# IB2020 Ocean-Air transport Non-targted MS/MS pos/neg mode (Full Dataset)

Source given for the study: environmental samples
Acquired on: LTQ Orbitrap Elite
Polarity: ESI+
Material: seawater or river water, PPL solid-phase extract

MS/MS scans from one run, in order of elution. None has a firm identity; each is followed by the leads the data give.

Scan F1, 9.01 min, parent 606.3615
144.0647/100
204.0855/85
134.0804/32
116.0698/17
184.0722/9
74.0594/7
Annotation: By mass alone: 144.0647 C6H10NO3+, 134.0804 C5H12NO3+, 116.0698 C5H10NO2+, 74.0594 C3H8NO+. Ranked ion formulas (unconfirmed): C33H52NO9+ (98% of fragment height). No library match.

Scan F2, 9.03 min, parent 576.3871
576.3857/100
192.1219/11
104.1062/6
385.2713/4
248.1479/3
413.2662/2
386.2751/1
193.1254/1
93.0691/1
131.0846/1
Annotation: Ion formula probably C33H54NO7+.
Peak formulas, by exact mass: 93.0691: C7H9+ | 104.1062: C5H14NO+ | 131.0846: C10H11+ | 192.1219: C8H18NO4+ | 248.1479: C11H22NO5+ | 385.2713: C25H37O3+ | 413.2662: C26H37O4+ | 576.3857: precursor

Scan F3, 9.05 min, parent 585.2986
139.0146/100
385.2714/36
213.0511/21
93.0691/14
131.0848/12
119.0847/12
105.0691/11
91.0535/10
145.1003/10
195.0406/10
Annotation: By mass alone: 145.1003 C11H13+, 131.0848 C10H11+, 119.0847 C9H11+, 105.0691 C8H9+, 93.0691 C7H9+, 91.0535 C7H7+. No confident formula. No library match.

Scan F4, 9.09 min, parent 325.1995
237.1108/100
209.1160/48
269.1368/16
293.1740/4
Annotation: C18H29O5+; most likely C18H28O5 as [M+H]+. No structure assigned.
Peak formulas, by exact mass: 209.1160: C12H17O3+ | 237.1108: C13H17O4+ (C5H12O lost) | 269.1368: C14H21O5+ (C4H8 lost)

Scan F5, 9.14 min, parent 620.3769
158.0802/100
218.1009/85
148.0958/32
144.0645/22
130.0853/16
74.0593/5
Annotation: Ranked ion formulas (unconfirmed): C34H54NO9+ (98% of fragment height). Assuming C34H54NO9+: assigned ions: 218.1009 C9H16NO5+, 158.0802 C7H12NO3+. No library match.

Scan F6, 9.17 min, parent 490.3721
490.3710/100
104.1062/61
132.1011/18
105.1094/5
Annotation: [M+H]+ of C26H51NO7; probably LDGCC 16:0, CCCCCCCCCCCCCCCC(=O)OCC(O)COC(OCC[N+](C)(C)C)C(=O)[O-] or a near isomer.
Candidates for C26H51NO7 [M+H]+, with the chance of each: LDGCC 16:0, CCCCCCCCCCCCCCCC(=O)OCC(O)COC(OCC[N+](C)(C)C)C(=O)[O-] (0.84) | none of these (0.16)
Peak formulas, by exact mass: 104.1062: C5H14NO+ | 132.1011: C6H14NO2+ | 490.3710: precursor

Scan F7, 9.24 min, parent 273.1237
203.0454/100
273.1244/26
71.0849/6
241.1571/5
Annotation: Ion formula probably C13H22O4P+. Class: Organic phosphoric acids and derivatives.
Peak formulas, by exact mass: 71.0849: C5H11+ | 203.0454: C8H12O4P+ (C5H10 lost) | 273.1244: precursor

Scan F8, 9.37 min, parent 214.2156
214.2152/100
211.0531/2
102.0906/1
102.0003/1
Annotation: Composition C13H28NO+; not identified further. This scan alone may not settle the call.

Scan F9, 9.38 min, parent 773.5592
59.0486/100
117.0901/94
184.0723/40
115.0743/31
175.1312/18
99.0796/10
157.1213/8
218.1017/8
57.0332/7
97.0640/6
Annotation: By mass alone: 157.1213 C9H17O2+, 117.0901 C6H13O2+, 115.0743 C6H11O2+, 99.0796 C6H11O+, 97.0640 C6H9O+, 59.0486 C3H7O+, 57.0332 C3H5O+. No confident formula. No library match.

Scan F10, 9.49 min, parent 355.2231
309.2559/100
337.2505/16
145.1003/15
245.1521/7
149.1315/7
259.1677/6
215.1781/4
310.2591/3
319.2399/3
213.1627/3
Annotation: Ion formula probably C23H31O3+.

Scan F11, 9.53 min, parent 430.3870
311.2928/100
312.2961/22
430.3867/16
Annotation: Ion formula probably C25H52NO4+.
Candidates, with the chance of each: bis(2-hydroxyethyl)-methyl-(2-octadecanoyloxyethyl)azanium, CCCCCCCCCCCCCCCCCC(=O)OCC[N+](C)(CCO)CCO as [M]+ (0.23) | 2-(2-prop-2-enoxyethoxy)ethyl octadecanoate, C=CCOCCOCCOC(=O)CCCCCCCCCCCCCCCCC as [M+NH4]+ (0.07) | none of these (0.70)
Peak formulas, by exact mass: 311.2928: C20H39O2+ | 430.3867: precursor

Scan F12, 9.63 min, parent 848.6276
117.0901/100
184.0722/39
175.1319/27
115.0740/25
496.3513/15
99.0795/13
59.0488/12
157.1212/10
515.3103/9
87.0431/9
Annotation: By mass alone: 157.1212 C9H17O2+, 117.0901 C6H13O2+, 99.0795 C6H11O+, 87.0431 C4H7O2+, 59.0488 C3H7O+. No confident formula. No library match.

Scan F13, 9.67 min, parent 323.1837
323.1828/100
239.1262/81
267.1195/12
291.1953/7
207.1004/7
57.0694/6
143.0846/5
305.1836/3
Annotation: Ion formula probably C18H27O5+.
Candidates for C18H26O5 [M+H]+, with the chance of each: C=C1CC2(COC(=O)C(C)(C)C)CC1C(=O)CC2CC(=O)OC (0.06) | COC(=O)CCCC=CCC1=CC(OC2CCCCO2)CC1=O (0.04) | none of these (0.90)
Peak formulas, by exact mass: 57.0694: C4H9+ | 143.0846: C11H11+ | 207.1004: C12H15O3+ | 239.1262: C13H19O4+ (C5H8O lost) | 323.1828: precursor

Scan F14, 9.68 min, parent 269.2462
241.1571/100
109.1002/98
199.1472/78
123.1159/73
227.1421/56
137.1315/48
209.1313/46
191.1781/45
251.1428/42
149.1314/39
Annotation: Composition C17H33O2+; not identified further. This scan alone may not settle the call.

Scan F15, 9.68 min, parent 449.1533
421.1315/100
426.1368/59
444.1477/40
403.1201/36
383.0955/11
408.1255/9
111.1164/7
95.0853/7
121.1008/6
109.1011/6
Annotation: By mass alone: 111.1164 C8H15+, 95.0853 C7H11+. No confident formula. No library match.

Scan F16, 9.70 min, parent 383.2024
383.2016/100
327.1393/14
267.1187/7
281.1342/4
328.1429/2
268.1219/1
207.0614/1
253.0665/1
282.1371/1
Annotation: Likely Tributyl citrate, CCCCOC(=O)CC(O)(CC(=O)OCCCC)C(=O)OCCCC (C18H32O7, [M+Na]+). Class: Carboxylic acids and derivatives.
Candidates for C18H32O7 [M+Na]+, with the chance of each: Tributyl citrate, CCCCOC(=O)CC(O)(CC(=O)OCCCC)C(=O)OCCCC (0.86) | tris(2-methylpropyl) 2-hydroxypropane-1,2,3-tricarboxylate, CC(C)COC(=O)CC(O)(CC(=O)OCC(C)C)C(=O)OCC(C)C (0.06) | none of these (0.08)
Peak formulas, by exact mass: 207.0614: C9H12NaO4+ | 253.0665: C10H14NaO6+ | 267.1187: C12H20NaO5+ | 281.1342: C13H22NaO5+ | 327.1393: C14H24NaO7+ (C4H8 lost) | 383.2016: precursor

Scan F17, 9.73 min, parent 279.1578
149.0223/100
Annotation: [M+H]+ of C16H22O4; a weak lead is Dibutyl phthalate, CCCCOC(=O)c1ccccc1C(=O)OCCCC or something close to it. Class: Benzene and substituted derivatives.
Candidates for C16H22O4 [M+H]+, with the chance of each: Dibutyl phthalate, CCCCOC(=O)c1ccccc1C(=O)OCCCC (0.50) | Diisobutyl phthalate, CC(C)COC(=O)c1ccccc1C(=O)OCC(C)C (0.17) | none of these (0.33)
Peak formulas, by exact mass: 149.0223: C8H5O3+

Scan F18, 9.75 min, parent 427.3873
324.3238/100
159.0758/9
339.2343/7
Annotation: C25H51N2O3+; most likely C25H50N2O3 as [M+H]+. No structure assigned.
Candidates for C25H50N2O3 [M+H]+, with the chance of each: carboxymethyl-dimethyl-[3-(octadecanoylamino)propyl]azanium, CCCCCCCCCCCCCCCCCC(=O)NCCC[N+](C)(C)CC(=O)[O-] (0.37) | CC(C)CCCCCCCCCCCCCCC(=O)NCCC[N+](C)(C)CC(=O)[O-] (0.04) | none of these (0.59)
Peak formulas, by exact mass: 159.0758: C6H11N2O3+ | 324.3238: C21H42NO+

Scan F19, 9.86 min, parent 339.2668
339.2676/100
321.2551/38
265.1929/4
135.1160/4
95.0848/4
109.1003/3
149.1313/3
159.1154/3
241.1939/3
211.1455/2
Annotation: Ion formula probably C24H35O+.
Peak formulas, by exact mass: 95.0848: C7H11+ | 109.1003: C8H13+ | 135.1160: C10H15+ | 149.1313: C11H17+ | 159.1154: C12H15+ | 241.1939: C18H25+ (C6H10O lost) | 265.1929: C20H25+ (C4H10O lost) | 321.2551: C24H33+ (H2O lost) | 339.2676: precursor

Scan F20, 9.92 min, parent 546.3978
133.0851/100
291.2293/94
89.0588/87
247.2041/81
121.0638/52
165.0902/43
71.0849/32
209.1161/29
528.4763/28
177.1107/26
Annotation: C29H56NO8+; most likely C29H52O8 as [M+NH4]+. No structure assigned. Class: Phenol ethers.
Candidates for C29H52O8 [M+NH4]+, with the chance of each: CCCCCCCCCc1ccc(OCCOCCOCCOCCOCCOCCOCCO)cc1 (0.38) | CC(C)CCCCCCc1ccc(OCCOCCOCCOCCOCCOCCOCCO)cc1 (0.05) | none of these (0.57)
Peak formulas, by exact mass: 71.0849: C5H11+ | 121.0638: C8H9O+ | 165.0902: C10H13O2+ | 209.1161: C12H17O3+ | 247.2041: C17H27O+ | 291.2293: C19H31O2+

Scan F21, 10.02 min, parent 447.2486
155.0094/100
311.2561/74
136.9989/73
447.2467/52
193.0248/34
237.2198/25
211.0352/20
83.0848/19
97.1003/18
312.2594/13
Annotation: Ion formula probably C22H40O7P+. Class: Glycerophospholipids.
Peak formulas, by exact mass: 83.0848: C6H11+ | 97.1003: C7H13+ | 136.9989: C3H6O4P+ | 155.0094: C3H8O5P+ | 193.0248: C6H10O5P+ | 211.0352: C6H12O6P+ | 237.2198: C16H29O+ | 311.2561: C19H35O3+ | 447.2467: precursor

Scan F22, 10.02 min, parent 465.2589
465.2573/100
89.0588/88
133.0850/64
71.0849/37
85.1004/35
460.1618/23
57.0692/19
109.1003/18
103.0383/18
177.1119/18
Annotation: Ion formula probably C22H42O8P+. This ion alone may not settle the call.
Peak formulas, by exact mass: 57.0692: C4H9+ | 71.0849: C5H11+ | 85.1004: C6H13+ | 89.0588: C4H9O2+ | 103.0383: C4H7O3+ | 109.1003: C8H13+ | 133.0850: C6H13O3+ | 177.1119: C8H17O4+ | 465.2573: precursor

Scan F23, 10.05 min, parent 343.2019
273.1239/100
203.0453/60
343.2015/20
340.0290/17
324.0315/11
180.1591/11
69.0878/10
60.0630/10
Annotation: C18H32O4P+; most likely C18H31O4P as [M+H]+. No structure assigned. This scan alone may not settle the call.
Candidates for C18H31O4P [M+H]+, with the chance of each: CCC(C)(C)c1ccc(OP(=O)(OC)OC)c(C(C)(C)CC)c1 (in silico) (0.16) | none of these (0.84)
Peak formulas, by exact mass: 203.0453: C8H12O4P+ | 273.1239: C13H22O4P+ (C5H10 lost) | 343.2015: precursor

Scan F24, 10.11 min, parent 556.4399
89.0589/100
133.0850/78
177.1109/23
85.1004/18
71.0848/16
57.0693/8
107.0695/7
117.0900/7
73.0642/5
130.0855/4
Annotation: [M+NH4]+ of C28H58O9; a weak lead is Octaethylene glycol monododecyl ether, CCCCCCCCCCCCOCCOCCOCCOCCOCCOCCOCCOCCO or something close to it. Class: Organooxygen compounds.
Candidates for C28H58O9 [M+NH4]+, with the chance of each: Octaethylene glycol monododecyl ether, CCCCCCCCCCCCOCCOCCOCCOCCOCCOCCOCCOCCO (0.57) | none of these (0.43)
Peak formulas, by exact mass: 57.0693: C4H9+ | 71.0848: C5H11+ | 73.0642: C4H9O+ | 85.1004: C6H13+ | 89.0589: C4H9O2+ | 107.0695: C4H11O3+ | 117.0900: C6H13O2+ | 133.0850: C6H13O3+ | 177.1109: C8H17O4+

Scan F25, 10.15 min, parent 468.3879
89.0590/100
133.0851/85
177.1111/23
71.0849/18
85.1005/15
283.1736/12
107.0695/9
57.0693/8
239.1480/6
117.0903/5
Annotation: [M+NH4]+ of C24H50O7; a weak lead is Hexaethylene glycol monododecyl ether, CCCCCCCCCCCCOCCOCCOCCOCCOCCOCCO or something close to it. Class: Organooxygen compounds.
Candidates for C24H50O7 [M+NH4]+, with the chance of each: Hexaethylene glycol monododecyl ether, CCCCCCCCCCCCOCCOCCOCCOCCOCCOCCO (0.57) | none of these (0.43)
Peak formulas, by exact mass: 57.0693: C4H9+ | 71.0849: C5H11+ | 85.1005: C6H13+ | 107.0695: C4H11O3+ | 117.0903: C6H13O2+ | 239.1480: C10H23O6+ | 283.1736: C12H27O7+

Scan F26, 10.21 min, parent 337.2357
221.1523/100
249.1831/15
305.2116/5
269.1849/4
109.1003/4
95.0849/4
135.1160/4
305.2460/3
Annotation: C20H33O4+; most likely C20H32O4 as [M+H]+. No structure assigned.
Peak formulas, by exact mass: 221.1523: C14H21O2+ | 249.1831: C16H25O2+ (C4H8O2 lost)

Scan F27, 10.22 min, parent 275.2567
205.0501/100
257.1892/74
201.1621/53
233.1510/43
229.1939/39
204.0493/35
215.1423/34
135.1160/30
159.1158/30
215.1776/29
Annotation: Composition C16H35O3+; not identified further. This scan alone may not settle the call.

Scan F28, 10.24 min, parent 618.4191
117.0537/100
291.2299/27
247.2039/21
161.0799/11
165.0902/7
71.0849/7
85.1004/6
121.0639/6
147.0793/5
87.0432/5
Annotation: [M+NH4]+ of C32H56O10; a weak lead is CCCCCCCCCc1ccc(OCCOCCOCCOCCOCCOCCOCCOCC(=O)OC)cc1 or something close to it. Class: Phenol ethers.
Candidates for C32H56O10 [M+NH4]+, with the chance of each: CCCCCCCCCc1ccc(OCCOCCOCCOCCOCCOCCOCCOCC(=O)OC)cc1 (0.35) | CCCCCCCCCc1ccc(OCCOCCOCCOCCOCCOCCOCCOCCC(=O)O)cc1 (0.07) | none of these (0.58)
Peak formulas, by exact mass: 71.0849: C5H11+ | 85.1004: C6H13+ | 87.0432: C4H7O2+ | 117.0537: C5H9O3+ | 121.0639: C8H9O+ | 147.0793: C10H11O+ | 161.0799: C7H13O4+ | 165.0902: C10H13O2+ | 247.2039: C17H27O+ | 291.2299: C19H31O2+

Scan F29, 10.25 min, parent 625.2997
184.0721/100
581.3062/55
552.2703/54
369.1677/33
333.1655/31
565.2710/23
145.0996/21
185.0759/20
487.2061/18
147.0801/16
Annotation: No confident formula. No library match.

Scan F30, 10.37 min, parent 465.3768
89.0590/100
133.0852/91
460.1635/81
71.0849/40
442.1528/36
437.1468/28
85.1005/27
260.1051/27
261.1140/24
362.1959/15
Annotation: [M+H]+ of C25H52O7; a weak lead is CCCCCCCCCCCCCOCCOCCOCCOCCOCCOCCO or something close to it. Class: Organooxygen compounds.
Candidates for C25H52O7 [M+H]+, with the chance of each: CCCCCCCCCCCCCOCCOCCOCCOCCOCCOCCO (0.18) | none of these (0.82)
Peak formulas, by exact mass: 71.0849: C5H11+ | 85.1005: C6H13+

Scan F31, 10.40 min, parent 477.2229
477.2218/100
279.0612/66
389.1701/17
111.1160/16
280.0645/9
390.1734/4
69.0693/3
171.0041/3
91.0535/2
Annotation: [M+Na]+ of C27H34O6; a weak lead is CC(C)C(=O)OCC(C)(C)C(OC(=O)c1ccccc1C(=O)OCc1ccccc1)C(C)C or something close to it. Class: Benzene and substituted derivatives.
Candidates for C27H34O6 [M+Na]+, with the chance of each: CC(C)C(=O)OCC(C)(C)C(OC(=O)c1ccccc1C(=O)OCc1ccccc1)C(C)C (0.56) | CCCC(=O)OCC(C)(C)C(OC(=O)c1ccccc1C(=O)OCc1ccccc1)C(C)C (0.08) | CC(C)C(=O)OC(C(C)C)C(C)(C)COC(=O)c1ccccc1C(=O)OCc1ccccc1 (in silico) (0.03) | none of these (0.33)
Peak formulas, by exact mass: 69.0693: C5H9+ | 111.1160: C8H15+ | 279.0612: C15H12NaO4+ | 389.1701: C23H26NaO4+ (C4H8O2 lost) | 477.2218: precursor

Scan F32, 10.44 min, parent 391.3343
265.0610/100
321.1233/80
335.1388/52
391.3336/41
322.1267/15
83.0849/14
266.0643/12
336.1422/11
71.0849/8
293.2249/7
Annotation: Composition C29H43+; not identified further. This scan alone may not settle the call. Some main peaks are unassigned, so the spectrum may be mixed.

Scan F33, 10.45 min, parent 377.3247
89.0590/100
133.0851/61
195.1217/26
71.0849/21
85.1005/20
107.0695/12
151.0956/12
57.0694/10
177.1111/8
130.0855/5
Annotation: [M+H]+ of C21H44O5; a weak lead is 2-[2-[2-(2-tridecoxyethoxy)ethoxy]ethoxy]ethanol, CCCCCCCCCCCCCOCCOCCOCCOCCO or something close to it. Class: Organooxygen compounds.
Candidates for C21H44O5 [M+H]+, with the chance of each: 2-[2-[2-(2-tridecoxyethoxy)ethoxy]ethoxy]ethanol, CCCCCCCCCCCCCOCCOCCOCCOCCO (0.58) | none of these (0.42)
Peak formulas, by exact mass: 57.0694: C4H9+ | 71.0849: C5H11+ | 85.1005: C6H13+ | 107.0695: C4H11O3+ | 151.0956: C6H15O4+ | 195.1217: C8H19O5+

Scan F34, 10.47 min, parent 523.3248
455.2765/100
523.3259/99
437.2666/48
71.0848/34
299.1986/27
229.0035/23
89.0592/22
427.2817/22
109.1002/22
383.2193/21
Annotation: C29H47O8+; most likely C29H46O8 as [M+H]+. No structure assigned.
Peak formulas, by exact mass: 71.0848: C5H11+ | 109.1002: C8H13+ | 299.1986: C20H27O2+ | 427.2817: C27H39O4+ (C2H8O4 lost) | 437.2666: C28H37O4+ (CH10O4 lost) | 455.2765: C28H39O5+ (CH8O3 lost) | 523.3259: precursor
